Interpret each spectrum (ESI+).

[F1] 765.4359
strong (>30%): 337.2141 [C23H29O2+] 365.2065 [C24H29O3+] 366.2130 383.2204 [C17H35O9+] 384.2265
medium (5-30%): 147.0789 [C10H11O+] 319.2062 [C16H31O6+] 320.2080 338.2152 385.2283
-> Best ion formula, uncertain: C41H65O13+. Confidence 0.86. Elutes at 281 s.

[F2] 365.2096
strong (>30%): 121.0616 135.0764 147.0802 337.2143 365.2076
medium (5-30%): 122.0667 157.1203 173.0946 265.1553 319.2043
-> Best ion formula, uncertain: C24H29O3+. Elutes at 281 s.

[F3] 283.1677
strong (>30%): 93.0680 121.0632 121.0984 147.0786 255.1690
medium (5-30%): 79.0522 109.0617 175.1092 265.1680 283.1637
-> The ion is C19H23O2+. Elutes at 283 s.

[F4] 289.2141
strong (>30%): 289.2150 [precursor]
medium (5-30%): 97.0635 [C6H9O+] 109.0639 [C7H9O+] 123.0769 161.1307 [C12H17+]
weak (<5%): 153.1266 [C10H17O+] 158.9735 177.1275 254.2004 287.1263
-> [M+H]+ of C19H28O2; a weak lead is Testosterone, CC12CCC(=O)C=C1CCC1C2CCC2(C)C(O)CCC12 or something close to it. Likely class: Steroids and steroid derivatives. Confidence 0.51. Elutes at 284 s.
Structure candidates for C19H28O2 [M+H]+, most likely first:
- Testosterone, CC12CCC(=O)C=C1CCC1C2CCC2(C)C(O)CCC12 0.26
- Benorterone, CC12CCC(=O)C=C1CC1C2CCC2(C)C1CCC2(C)O 0.06
- CC12CCC(=O)C=C1CCC1CC3(C)C(O)CCC3CC12 0.04
- not listed 0.64

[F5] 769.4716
strong (>30%): 365.2097 367.2229 [C24H31O3+] 385.2366 [C17H37O9+]
medium (5-30%): 171.0804 189.1198 332.2108 349.2087 367.1811 386.2410 767.3168
-> Best ion formula, uncertain: C41H69O13+. This scan alone may not settle the call. Confidence 0.65. Elutes at 285 s.

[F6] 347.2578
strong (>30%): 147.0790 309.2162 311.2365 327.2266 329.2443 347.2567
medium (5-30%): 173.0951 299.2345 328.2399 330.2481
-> Best ion formula, uncertain: C22H35O3+. Elutes at 289 s.

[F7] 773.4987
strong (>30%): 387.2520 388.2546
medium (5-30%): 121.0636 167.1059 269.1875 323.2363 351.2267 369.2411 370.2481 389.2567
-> The ion is C48H69O8+. Elutes at 293 s.

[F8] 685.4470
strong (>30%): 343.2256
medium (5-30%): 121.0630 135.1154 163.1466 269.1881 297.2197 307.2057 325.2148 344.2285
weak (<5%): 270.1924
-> The ion is C44H61O6+. Elutes at 307 s.

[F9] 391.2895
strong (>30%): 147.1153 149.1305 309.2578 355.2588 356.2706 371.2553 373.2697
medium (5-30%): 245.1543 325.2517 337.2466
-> By mass alone: 149.1305 C11H17+, 147.1153 C11H15+. Elutes at 313 s.

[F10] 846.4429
strong (>30%): 119.0837 [C9H11+] 135.0788 [C9H11O+] 281.1358 [C15H21O5+] 415.2106 [C17H35O11+] 432.2385 [C17H38NO11+] 437.1917 [C26H29O6+]
medium (5-30%): 120.0868 136.0804 416.2167 433.2380 [C21H37O9+]
-> Best ion formula, uncertain: C48H64NO12+. This ion alone may not settle the call. Confidence 0.57. Elutes at 317 s.

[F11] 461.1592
strong (>30%): 161.0571 [C10H9O2+] 291.1029 323.1264 [C20H19O4+]
medium (5-30%): 137.0575 [C8H9O2+] 146.0327 199.0723 [C13H11O2+] 202.0759 232.0828 260.0797 263.1075
-> Likely formula C27H24O7 ([M+H]+, ion C27H25O7+). Confidence 0.79. Elutes at 321 s.

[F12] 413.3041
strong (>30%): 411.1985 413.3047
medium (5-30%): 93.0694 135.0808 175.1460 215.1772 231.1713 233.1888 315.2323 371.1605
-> By mass alone: 93.0694 C7H9+. Elutes at 328 s.

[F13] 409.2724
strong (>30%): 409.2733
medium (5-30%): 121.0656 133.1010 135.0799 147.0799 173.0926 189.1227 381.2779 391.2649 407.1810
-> Neutral losses: CO to 381.2779. By mass alone: 135.0799 C9H11O+. Candidate ion formulas, none certain: C24H41O3S+ (score 0.10, explains 68%). Elutes at 337 s.

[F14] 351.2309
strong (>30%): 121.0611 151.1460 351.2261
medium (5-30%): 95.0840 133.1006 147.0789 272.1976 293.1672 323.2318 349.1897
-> Best ion formula, uncertain: C24H31O2+. This ion alone may not settle the call. Elutes at 338 s.

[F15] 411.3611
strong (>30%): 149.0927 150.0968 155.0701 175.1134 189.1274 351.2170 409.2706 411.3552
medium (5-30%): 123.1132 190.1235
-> Unassigned. Elutes at 353 s.

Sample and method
Organism: Homo sapiens
Mass spectrometer: maXis
Study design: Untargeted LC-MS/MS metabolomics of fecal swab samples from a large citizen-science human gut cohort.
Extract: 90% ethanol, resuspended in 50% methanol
Clinical group: unhealthy (not otherwise specified)
Material: feces
Study: AmericanGut3K dataset
MassIVE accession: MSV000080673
